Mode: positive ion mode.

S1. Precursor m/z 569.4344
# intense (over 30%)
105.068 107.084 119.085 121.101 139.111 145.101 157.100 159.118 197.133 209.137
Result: The ion is C40H57O2+. Retention 705 s.

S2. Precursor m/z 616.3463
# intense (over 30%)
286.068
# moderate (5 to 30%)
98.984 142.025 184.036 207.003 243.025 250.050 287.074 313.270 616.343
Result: C27H55NO12P+; most likely C27H54NO12P as [M+H]+. No structure assigned. Retention 689 s.

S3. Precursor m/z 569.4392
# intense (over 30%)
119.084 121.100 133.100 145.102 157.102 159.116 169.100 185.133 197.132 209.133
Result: By mass alone: 159.116 C12H15+, 133.100 C10H13+, 121.100 C9H13+. Retention 707 s.

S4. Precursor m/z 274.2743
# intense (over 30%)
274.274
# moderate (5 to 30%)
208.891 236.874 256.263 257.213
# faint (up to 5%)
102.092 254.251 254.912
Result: Ion formula probably C16H36NO2+. Retention 699 s.

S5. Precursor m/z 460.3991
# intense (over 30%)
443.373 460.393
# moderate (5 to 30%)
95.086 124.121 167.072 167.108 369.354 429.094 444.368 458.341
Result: Ion formula probably C26H54NO5+. This scan alone may not settle the call. Retention 698 s.

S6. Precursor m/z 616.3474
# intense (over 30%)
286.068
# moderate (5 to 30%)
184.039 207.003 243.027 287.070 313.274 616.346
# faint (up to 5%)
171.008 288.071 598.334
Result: C27H55NO12P+; most likely C27H54NO12P as [M+H]+. No structure assigned. Likely class: Glycerophospholipids. Retention 696 s.

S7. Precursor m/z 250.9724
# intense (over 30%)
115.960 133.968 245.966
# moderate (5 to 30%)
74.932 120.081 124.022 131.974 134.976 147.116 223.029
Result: Reads as inorganic or metal-containing ion. This scan alone may not settle the call. Retention 681 s.

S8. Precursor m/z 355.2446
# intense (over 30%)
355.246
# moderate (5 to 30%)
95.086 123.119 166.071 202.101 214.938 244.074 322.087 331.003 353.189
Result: Ion formula probably C18H36NaO5+. Another ion of the same compound would help confirm this. Some main peaks are unassigned, so the spectrum may be mixed. Retention 694 s.

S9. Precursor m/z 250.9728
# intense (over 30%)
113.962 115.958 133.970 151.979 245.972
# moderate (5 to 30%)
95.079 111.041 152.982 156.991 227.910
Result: Reads as inorganic or metal-containing ion. Retention 681 s.

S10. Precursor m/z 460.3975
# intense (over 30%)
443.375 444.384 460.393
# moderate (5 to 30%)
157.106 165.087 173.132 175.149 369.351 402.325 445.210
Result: By mass alone: 173.132 C13H17+. Retention 699 s.

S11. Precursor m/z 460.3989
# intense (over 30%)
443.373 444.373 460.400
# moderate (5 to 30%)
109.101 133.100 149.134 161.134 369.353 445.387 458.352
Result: Ion formula probably C26H54NO5+. Retention 700 s.

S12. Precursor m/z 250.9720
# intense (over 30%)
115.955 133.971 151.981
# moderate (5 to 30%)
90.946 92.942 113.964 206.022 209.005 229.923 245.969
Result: Reads as inorganic or metal-containing ion. Retention 682 s.

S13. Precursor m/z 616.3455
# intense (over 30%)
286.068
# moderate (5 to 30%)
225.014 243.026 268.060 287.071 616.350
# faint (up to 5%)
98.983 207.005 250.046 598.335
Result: C27H55NO12P+; most likely C27H54NO12P as [M+H]+. No structure assigned. Likely class: Glycerophospholipids. Retention 692 s.

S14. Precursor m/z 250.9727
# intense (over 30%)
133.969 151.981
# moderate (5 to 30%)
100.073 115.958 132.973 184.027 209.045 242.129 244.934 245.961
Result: Reads as inorganic or metal-containing ion. Retention 683 s.

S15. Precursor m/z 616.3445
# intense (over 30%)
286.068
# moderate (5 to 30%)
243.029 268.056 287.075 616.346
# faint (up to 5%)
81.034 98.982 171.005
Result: Ion formula probably C27H55NO12P+. Likely class: Glycerophospholipids. Retention 690 s.

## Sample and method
Organism or sample type: Homo sapiens
Mass spectrometer: maXis
Preparation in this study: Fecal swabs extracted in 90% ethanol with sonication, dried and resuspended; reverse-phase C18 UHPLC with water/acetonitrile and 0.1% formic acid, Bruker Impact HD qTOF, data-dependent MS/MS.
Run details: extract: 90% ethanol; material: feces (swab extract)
Dataset: AMG 500 09202016
